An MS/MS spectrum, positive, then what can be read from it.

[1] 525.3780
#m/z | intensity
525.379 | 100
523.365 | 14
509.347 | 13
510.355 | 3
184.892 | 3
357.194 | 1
Tentative formulas, best first: C30H53O7+ (76% of fragment height). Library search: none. It comes off at 8.5 min.

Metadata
Organism: Mus musculus
Mass spectrometer: maXis
Preparation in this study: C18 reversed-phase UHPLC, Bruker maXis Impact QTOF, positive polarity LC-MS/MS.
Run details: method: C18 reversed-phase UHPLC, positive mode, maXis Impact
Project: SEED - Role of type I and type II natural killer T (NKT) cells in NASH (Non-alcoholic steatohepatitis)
